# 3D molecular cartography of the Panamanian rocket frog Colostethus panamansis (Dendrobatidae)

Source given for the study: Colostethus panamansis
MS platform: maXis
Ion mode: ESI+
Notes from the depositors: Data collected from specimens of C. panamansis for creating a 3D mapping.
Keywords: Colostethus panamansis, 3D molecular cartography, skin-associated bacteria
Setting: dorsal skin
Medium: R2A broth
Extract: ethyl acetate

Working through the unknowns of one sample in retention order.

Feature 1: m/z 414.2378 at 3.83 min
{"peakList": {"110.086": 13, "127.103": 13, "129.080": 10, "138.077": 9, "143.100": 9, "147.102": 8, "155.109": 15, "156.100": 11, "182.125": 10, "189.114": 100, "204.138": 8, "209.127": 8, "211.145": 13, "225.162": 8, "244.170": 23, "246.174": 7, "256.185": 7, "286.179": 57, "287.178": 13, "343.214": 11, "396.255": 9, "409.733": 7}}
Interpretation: No confident match or formula.

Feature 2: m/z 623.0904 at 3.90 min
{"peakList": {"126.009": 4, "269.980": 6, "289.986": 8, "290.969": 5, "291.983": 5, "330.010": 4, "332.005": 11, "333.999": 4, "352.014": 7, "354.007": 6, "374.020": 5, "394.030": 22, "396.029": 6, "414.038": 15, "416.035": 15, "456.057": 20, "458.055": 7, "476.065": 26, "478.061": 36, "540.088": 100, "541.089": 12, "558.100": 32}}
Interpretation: Formula candidates: C18H29N2O18P2+, score 0.09.

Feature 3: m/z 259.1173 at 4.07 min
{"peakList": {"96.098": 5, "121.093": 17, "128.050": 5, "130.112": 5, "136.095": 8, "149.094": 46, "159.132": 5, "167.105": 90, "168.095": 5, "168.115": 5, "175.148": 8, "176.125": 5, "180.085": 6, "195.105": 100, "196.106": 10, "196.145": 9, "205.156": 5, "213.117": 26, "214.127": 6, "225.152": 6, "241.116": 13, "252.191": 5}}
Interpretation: Best ion formula, uncertain: C12H19O6+. Some main peaks are unassigned, so the spectrum may be mixed.
